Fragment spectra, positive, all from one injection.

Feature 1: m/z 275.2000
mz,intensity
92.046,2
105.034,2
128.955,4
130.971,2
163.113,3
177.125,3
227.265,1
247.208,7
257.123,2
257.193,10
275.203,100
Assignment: Tentative composition C16H28NaO2+. This ion alone may not settle the call. Retention time: 2.1 min.
Annotated peaks: 247.208 = C15H28NaO+ (loss of CO) | 257.193 = C16H26NaO+ (loss of H2O) | 275.203 = C16H28NaO2+ (precursor)

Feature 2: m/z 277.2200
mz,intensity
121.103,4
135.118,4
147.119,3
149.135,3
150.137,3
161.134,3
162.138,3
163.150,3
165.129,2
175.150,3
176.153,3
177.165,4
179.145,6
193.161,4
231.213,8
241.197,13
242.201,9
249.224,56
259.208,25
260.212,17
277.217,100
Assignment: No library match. Candidate ion formulas, none certain: C18H29O2+ (76% of fragment height). If C18H29O2+: fragments: 259.208 C18H27O+, 249.224 C17H29O+, 241.197 C18H25+, 231.213 C17H27+, 193.161 C13H21O+, 179.145 C12H19O+, 177.165 C13H21+, 175.150 C13H19+, 165.129 C11H17O+, 163.150 C12H19+, 161.134 C12H17+, 149.135 C11H17+, 147.119 C11H15+, 135.118 C10H15+, 121.103 C9H13+. Losses from the precursor: H2O to 259.208, CO to 249.224, 2 H2O to 241.197, CH2O2 to 231.213. Retention time: 4.0 min.

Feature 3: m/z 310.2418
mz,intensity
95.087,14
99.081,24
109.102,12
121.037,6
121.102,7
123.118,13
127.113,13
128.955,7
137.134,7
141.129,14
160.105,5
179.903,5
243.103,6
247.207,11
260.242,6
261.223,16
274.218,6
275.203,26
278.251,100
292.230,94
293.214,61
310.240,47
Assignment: Composition C18H32NO3+; not identified further. Retention time: 3.6 min.
Annotated peaks: 95.087 = C7H11+ | 99.081 = C6H11O+ | 109.102 = C8H13+ | 121.102 = C9H13+ | 123.118 = C9H15+ | 127.113 = C8H15O+ | 137.134 = C10H17+ | 141.129 = C9H17O+ | 247.207 = C17H27O+ (loss of CH5NO2) | 274.218 = C18H28NO+ (loss of 2 H2O) | 275.203 = C18H27O2+ (loss of H2O + NH3) | 292.230 = C18H30NO2+ (loss of H2O) | 293.214 = C18H29O3+ (loss of NH3) | 310.240 = C18H32NO3+ (precursor)

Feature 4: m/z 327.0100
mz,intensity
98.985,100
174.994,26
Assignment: [M+H]+ of C9H18Cl3O4P; a weak lead is Tris(1-chloro-2-propyl)phosphate, CC(CCl)OP(=O)(OC(C)CCl)OC(C)CCl or something close to it. Likely class: Organic phosphoric acids and derivatives. Retention time: 3.7 min.
Chance of each structure for C9H18Cl3O4P [M+H]+: Tris(2-chloropropyl) phosphate, CC(Cl)COP(=O)(OCC(C)Cl)OCC(C)Cl, p=0.28 | Tris(1-chloro-2-propyl)phosphate, CC(CCl)OP(=O)(OC(C)CCl)OC(C)CCl, p=0.08 | none of these, p=0.64

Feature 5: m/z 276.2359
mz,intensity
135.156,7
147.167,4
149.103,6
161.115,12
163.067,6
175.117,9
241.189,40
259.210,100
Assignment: Composition C18H30NO+; not identified further. This scan alone may not settle the call. Retention time: 4.2 min.
Annotated peaks: 259.210 = C18H27O+ (loss of NH3)

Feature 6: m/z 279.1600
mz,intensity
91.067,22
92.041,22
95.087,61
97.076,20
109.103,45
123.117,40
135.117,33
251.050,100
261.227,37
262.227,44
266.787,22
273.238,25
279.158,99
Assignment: Composition C16H23O4+; not identified further. This scan alone may not settle the call. Retention time: 1.1 min.

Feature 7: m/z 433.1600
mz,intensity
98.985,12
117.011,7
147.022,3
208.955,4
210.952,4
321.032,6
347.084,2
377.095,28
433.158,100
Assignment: Tentative composition C19H31O7P2+. Retention time: 3.7 min.
Chance of each structure for C19H30O7P2 [M+H]+: CC(C)(C)c1ccc(OP2(=O)OCC3(COP(=O)(O)C3)CO2)c(C(C)(C)C)c1 (in silico), p=0.13 | none of these, p=0.87
Annotated peaks: 98.985 = H4O4P+ | 147.022 = C5H8O3P+ | 321.032 = C11H15O7P2+ | 347.084 = C14H21O6P2+ (loss of C5H10O) | 377.095 = C15H23O7P2+ (loss of C4H8) | 433.158 = C19H31O7P2+ (precursor)

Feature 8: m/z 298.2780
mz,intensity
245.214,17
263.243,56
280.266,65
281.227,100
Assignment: Tentative composition C18H36NO2+. This scan alone may not settle the call. Retention time: 3.6 min.

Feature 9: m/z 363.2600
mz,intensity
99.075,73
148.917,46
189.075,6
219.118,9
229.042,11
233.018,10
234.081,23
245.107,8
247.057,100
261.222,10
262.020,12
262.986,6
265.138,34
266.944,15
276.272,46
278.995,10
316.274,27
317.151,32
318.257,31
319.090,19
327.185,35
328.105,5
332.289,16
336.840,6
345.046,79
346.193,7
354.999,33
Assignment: Tentative composition C22H35O4+. This scan alone may not settle the call. Much of the strong signal is not assigned to this ion. Retention time: 4.1 min.

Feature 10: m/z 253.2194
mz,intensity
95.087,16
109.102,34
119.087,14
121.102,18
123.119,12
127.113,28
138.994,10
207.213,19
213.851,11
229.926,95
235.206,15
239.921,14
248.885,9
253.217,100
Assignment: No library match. No confident formula. Losses from the precursor: CH2O2 to 207.213. Small ions: 123.119 C9H15+. Retention time: 1.5 min.

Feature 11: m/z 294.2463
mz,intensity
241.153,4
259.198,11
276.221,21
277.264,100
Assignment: Composition C18H32NO2+; not identified further. This scan alone may not settle the call. Much of the strong signal is not assigned to this ion. Retention time: 1.1 min.

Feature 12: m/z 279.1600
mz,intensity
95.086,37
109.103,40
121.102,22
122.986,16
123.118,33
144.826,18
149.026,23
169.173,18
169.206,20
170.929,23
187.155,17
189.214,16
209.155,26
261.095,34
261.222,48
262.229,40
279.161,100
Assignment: Composition C16H23O4+; not identified further. This scan alone may not settle the call. Retention time: 2.2 min.

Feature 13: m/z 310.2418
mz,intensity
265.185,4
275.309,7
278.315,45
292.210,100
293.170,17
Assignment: Composition C18H32NO3+; not identified further. This scan alone may not settle the call. Retention time: 3.6 min.
Annotated peaks: 265.185 = C16H25O3+ (loss of C2H7N)

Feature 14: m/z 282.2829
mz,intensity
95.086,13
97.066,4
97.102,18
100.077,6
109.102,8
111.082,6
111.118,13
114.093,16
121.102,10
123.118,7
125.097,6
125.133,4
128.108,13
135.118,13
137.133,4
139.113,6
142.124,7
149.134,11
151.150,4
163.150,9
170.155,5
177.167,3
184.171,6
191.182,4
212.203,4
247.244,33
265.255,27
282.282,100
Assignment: A weak lead: FA 18:1 amide, C18H35NO, [M+H]+. Retention time: 1.6 min.
Annotated peaks: 95.086 = C7H11+ | 97.066 = C6H9O+ | 97.102 = C7H13+ | 100.077 = C5H10NO+ | 109.102 = C8H13+ | 111.082 = C7H11O+ | 111.118 = C8H15+ | 114.093 = C6H12NO+ | 121.102 = C9H13+ | 123.118 = C9H15+ | 125.097 = C8H13O+ | 125.133 = C9H17+ | 128.108 = C7H14NO+ | 135.118 = C10H15+ | 137.133 = C10H17+ | 139.113 = C9H15O+ | 142.124 = C8H16NO+ | 149.134 = C11H17+ | 151.150 = C11H19+ | 170.155 = C10H20NO+ | 184.171 = C11H22NO+ (loss of C7H14) | 212.203 = C13H26NO+ (loss of C5H10) | 247.244 = C18H31+ (loss of H2O + NH3) | 265.255 = C18H33O+ (loss of NH3) | 282.282 = C18H36NO+ (precursor)

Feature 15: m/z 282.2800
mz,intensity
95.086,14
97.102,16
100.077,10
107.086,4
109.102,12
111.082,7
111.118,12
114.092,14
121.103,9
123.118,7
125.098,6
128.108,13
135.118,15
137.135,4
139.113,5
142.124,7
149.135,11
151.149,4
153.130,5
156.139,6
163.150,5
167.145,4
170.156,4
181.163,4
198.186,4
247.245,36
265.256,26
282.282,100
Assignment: A weak lead: FA 18:1 amide, C18H35NO, [M+H]+. Retention time: 3.7 min.
Annotated peaks: 95.086 = C7H11+ | 97.102 = C7H13+ | 100.077 = C5H10NO+ | 107.086 = C8H11+ | 109.102 = C8H13+ | 111.082 = C7H11O+ | 111.118 = C8H15+ | 114.092 = C6H12NO+ | 121.103 = C9H13+ | 123.118 = C9H15+ | 125.098 = C8H13O+ | 128.108 = C7H14NO+ | 135.118 = C10H15+ | 137.135 = C10H17+ | 139.113 = C9H15O+ | 142.124 = C8H16NO+ | 149.135 = C11H17+ | 151.149 = C11H19+ | 153.130 = C10H17O+ | 156.139 = C9H18NO+ | 167.145 = C11H19O+ | 170.156 = C10H20NO+ | 198.186 = C12H24NO+ (loss of C6H12) | 247.245 = C18H31+ (loss of H2O + NH3) | 265.256 = C18H33O+ (loss of NH3) | 282.282 = C18H36NO+ (precursor)

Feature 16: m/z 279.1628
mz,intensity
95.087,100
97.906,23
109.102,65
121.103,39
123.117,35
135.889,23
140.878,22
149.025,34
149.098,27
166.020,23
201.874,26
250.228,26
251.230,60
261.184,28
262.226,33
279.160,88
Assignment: Ion C16H23O4+, likely [M+H]+ of C16H22O4; structure open. This scan alone may not settle the call. Retention time: 4.4 min.
Annotated peaks: 95.087 = C7H11+ | 109.102 = C8H13+ | 121.103 = C9H13+ | 123.117 = C9H15+ | 149.025 = C8H5O3+ | 149.098 = C10H13O+ | 279.160 = C16H23O4+ (precursor)

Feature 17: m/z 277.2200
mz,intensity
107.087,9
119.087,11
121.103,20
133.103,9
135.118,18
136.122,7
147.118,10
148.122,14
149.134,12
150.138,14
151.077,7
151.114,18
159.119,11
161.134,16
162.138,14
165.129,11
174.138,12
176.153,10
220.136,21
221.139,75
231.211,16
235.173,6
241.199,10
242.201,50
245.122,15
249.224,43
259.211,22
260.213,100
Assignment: Tentative composition C18H29O2+. Retention time: 2.9 min.

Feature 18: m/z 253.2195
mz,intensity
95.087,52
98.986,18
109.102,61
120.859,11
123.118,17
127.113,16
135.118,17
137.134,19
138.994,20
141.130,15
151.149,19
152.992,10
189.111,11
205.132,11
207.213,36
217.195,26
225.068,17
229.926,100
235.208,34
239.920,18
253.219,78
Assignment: Tentative composition C16H29O2+. Retention time: 2.7 min.
Annotated peaks: 95.087 = C7H11+ | 109.102 = C8H13+ | 123.118 = C9H15+ | 127.113 = C8H15O+ | 135.118 = C10H15+ | 137.134 = C10H17+ | 141.130 = C9H17O+ | 151.149 = C11H19+ | 207.213 = C15H27+ (loss of CH2O2) | 217.195 = C16H25+ (loss of 2 H2O) | 235.208 = C16H27O+ (loss of H2O) | 253.219 = C16H29O2+ (precursor)

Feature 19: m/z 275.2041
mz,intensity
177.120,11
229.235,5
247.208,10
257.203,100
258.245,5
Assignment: Composition C18H27O2+; not identified further. This scan alone may not settle the call. Much of the strong signal is not assigned to this ion. Retention time: 3.1 min.

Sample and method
Source: Mus musculus
Acquired on: LTQ Orbitrap Velos
Study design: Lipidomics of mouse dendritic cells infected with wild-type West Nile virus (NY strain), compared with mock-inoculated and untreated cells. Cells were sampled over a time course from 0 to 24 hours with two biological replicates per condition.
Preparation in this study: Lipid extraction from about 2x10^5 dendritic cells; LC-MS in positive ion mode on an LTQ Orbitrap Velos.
Time: 12 h
Treatment: West Nile virus wild type (WNV-NY)
Method: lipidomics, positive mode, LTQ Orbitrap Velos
Material: dendritic cells
Study: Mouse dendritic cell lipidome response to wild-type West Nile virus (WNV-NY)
Tags: omics, proteomics, West Nile virus
